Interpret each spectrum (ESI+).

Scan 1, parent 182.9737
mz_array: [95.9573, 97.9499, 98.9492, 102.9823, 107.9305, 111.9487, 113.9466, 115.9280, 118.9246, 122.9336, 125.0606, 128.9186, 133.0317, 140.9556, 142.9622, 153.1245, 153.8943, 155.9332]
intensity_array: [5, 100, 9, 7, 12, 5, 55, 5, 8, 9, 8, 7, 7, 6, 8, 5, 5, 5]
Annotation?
Reads as inorganic or metal-containing ion. Retention 2.0 min.

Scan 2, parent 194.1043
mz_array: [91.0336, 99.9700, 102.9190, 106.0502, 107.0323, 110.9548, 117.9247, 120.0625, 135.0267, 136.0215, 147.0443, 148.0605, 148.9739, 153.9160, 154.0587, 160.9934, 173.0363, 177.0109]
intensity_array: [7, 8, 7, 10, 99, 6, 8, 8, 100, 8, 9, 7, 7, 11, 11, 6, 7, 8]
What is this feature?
Tentative composition C8H12N5O+. This scan alone may not settle the call. Some main peaks are unassigned, so the spectrum may be mixed. Retention 3.5 min.

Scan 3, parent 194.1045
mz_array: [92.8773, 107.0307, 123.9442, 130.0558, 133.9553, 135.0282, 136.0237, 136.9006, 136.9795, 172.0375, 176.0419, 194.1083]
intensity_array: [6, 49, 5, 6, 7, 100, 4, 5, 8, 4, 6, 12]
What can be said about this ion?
Tentative composition C8H12N5O+. This scan alone may not settle the call. Some main peaks are unassigned, so the spectrum may be mixed. Retention 3.5 min.

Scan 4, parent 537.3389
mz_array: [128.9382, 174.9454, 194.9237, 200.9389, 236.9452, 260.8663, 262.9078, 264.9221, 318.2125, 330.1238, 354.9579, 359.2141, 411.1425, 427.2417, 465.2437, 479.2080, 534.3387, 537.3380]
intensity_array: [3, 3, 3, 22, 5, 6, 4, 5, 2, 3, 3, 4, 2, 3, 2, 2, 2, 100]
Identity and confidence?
Tentative composition C28H50NaO8+. This scan alone may not settle the call. Retention 6.3 min.

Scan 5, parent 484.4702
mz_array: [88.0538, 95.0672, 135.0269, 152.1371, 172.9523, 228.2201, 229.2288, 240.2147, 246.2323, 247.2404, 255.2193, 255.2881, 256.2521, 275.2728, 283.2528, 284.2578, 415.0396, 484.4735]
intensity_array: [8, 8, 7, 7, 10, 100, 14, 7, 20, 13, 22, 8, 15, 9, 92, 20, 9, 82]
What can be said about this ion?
Tentative composition C30H62NO3+. This scan alone may not settle the call. Retention 6.6 min.

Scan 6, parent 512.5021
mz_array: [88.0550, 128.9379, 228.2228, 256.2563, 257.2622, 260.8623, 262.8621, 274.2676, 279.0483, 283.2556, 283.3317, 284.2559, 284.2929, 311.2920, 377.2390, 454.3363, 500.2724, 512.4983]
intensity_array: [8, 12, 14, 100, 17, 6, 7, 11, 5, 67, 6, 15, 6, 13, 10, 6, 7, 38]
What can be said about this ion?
The ion is C32H66NO3+. This scan alone may not settle the call. Some main peaks are unassigned, so the spectrum may be mixed. Retention 6.7 min.

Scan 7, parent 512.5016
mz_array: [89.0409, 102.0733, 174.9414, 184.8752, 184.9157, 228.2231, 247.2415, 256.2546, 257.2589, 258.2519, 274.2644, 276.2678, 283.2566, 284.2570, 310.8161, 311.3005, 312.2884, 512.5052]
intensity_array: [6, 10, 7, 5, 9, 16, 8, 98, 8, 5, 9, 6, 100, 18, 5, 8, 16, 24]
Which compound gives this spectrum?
Tentative composition C32H66NO3+. This scan alone may not settle the call. Some main peaks are unassigned, so the spectrum may be mixed. Retention 6.7 min.

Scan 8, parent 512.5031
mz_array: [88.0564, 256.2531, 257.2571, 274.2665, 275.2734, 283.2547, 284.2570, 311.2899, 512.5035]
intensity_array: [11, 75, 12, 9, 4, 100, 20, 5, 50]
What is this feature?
Tentative composition C32H66NO3+. This scan alone may not settle the call. Some main peaks are unassigned, so the spectrum may be mixed. Retention 6.7 min.

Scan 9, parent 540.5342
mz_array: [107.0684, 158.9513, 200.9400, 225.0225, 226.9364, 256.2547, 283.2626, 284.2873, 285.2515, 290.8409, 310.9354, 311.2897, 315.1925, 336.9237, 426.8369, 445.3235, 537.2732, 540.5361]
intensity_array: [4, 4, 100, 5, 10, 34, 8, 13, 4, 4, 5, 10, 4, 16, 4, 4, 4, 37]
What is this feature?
Tentative composition C34H70NO3+. This scan alone may not settle the call. Some main peaks are unassigned, so the spectrum may be mixed. Retention 6.7 min.

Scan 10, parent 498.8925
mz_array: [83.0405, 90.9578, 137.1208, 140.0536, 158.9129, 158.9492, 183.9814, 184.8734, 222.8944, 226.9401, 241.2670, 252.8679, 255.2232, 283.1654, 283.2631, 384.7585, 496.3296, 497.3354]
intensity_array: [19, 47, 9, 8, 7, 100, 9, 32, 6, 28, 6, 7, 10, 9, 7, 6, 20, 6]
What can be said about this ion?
Reads as inorganic or metal-containing ion. This scan alone may not settle the call. Retention 6.7 min.

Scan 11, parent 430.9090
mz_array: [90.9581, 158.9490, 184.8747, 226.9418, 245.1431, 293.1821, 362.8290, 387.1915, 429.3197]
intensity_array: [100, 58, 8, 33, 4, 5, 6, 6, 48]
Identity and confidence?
Reads as inorganic or metal-containing ion. Retention 6.7 min.

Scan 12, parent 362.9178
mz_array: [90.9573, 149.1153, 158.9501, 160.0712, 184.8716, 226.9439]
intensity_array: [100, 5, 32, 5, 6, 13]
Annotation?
Reads as inorganic or metal-containing ion. Retention 6.7 min.

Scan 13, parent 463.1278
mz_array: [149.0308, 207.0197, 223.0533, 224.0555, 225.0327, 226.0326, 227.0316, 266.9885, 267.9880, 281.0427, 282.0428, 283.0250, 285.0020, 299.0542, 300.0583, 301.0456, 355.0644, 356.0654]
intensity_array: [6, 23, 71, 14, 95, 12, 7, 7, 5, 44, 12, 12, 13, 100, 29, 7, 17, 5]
ann: [null, null, null, null, null, null, null, null, "C11H4F2NO3S+", null, null, "C13H9F2O3S+", null, null, null, null, "C20H12F3NS+•", null]
Identity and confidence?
Tentative composition C23H22F3N2O3S+. This scan alone may not settle the call. Retention 6.8 min.

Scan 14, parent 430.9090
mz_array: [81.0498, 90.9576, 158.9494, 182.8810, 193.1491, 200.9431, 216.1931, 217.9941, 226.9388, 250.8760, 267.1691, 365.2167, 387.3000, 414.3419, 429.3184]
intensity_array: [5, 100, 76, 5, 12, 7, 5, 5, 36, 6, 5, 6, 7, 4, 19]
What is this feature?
Reads as inorganic or metal-containing ion. Retention 6.8 min.

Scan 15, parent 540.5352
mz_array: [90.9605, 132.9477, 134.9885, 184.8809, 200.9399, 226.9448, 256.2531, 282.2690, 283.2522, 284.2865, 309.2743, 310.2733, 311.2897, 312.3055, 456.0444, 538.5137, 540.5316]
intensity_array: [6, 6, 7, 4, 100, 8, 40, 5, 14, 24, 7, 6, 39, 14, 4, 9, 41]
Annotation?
Tentative composition C34H70NO3+. This scan alone may not settle the call. Some main peaks are unassigned, so the spectrum may be mixed. Retention 6.8 min.

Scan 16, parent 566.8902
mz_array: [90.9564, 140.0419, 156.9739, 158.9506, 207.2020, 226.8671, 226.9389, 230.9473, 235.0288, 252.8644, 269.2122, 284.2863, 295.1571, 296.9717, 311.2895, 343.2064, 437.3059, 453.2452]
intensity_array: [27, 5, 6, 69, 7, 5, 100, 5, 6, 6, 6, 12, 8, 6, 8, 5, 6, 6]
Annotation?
Reads as inorganic or metal-containing ion. Retention 6.8 min.

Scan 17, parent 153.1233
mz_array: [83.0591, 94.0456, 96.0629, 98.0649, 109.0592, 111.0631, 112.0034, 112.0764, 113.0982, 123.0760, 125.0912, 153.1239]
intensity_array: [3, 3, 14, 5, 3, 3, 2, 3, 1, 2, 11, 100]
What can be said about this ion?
Losses from the precursor: C2H4 to 125.0912. Retention 6.8 min.

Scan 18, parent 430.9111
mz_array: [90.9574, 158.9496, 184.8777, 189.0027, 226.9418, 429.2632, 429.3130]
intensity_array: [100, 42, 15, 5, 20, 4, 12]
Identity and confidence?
Reads as inorganic or metal-containing ion. Retention 6.8 min.

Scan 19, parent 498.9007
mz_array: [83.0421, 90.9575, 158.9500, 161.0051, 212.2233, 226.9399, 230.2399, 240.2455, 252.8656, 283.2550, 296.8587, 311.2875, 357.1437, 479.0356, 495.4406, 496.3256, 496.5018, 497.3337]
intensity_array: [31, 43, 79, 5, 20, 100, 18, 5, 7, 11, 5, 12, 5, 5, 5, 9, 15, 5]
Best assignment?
Reads as inorganic or metal-containing ion. Retention 6.9 min.

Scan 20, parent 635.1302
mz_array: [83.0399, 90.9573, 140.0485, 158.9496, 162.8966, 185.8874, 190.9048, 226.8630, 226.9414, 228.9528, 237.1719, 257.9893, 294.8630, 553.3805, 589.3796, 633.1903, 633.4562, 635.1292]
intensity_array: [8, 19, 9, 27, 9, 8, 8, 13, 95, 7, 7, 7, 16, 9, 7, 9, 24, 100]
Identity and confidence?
Reads as inorganic or metal-containing ion. This scan alone may not settle the call. Retention 6.9 min.

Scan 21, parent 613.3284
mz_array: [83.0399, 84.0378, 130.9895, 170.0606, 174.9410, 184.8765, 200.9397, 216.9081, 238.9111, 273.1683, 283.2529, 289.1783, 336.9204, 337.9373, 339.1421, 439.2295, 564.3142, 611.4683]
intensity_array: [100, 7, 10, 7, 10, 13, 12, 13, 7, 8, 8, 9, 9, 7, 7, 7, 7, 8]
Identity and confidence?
Tentative composition C34H37N12+. This scan alone may not settle the call. Some main peaks are unassigned, so the spectrum may be mixed. Retention 6.9 min.

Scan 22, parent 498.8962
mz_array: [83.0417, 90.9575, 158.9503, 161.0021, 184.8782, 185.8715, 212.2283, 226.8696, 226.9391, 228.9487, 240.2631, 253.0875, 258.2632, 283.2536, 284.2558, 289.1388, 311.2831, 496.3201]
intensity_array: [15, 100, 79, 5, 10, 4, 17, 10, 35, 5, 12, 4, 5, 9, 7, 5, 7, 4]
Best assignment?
Reads as inorganic or metal-containing ion. Retention 6.9 min.

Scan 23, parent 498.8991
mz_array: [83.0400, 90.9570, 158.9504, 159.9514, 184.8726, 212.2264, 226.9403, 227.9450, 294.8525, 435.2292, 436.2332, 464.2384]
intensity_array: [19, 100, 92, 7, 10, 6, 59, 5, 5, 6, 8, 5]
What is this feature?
Reads as inorganic or metal-containing ion. Retention 7.0 min.

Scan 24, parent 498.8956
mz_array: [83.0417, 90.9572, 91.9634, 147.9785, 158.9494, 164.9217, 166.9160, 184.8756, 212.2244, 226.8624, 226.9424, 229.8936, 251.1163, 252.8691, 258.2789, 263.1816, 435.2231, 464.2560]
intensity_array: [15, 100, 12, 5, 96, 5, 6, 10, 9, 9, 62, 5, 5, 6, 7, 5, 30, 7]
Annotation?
Reads as inorganic or metal-containing ion. Retention 7.0 min.

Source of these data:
MS platform: maXis
Method: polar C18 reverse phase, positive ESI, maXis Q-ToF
Run type: blank
Data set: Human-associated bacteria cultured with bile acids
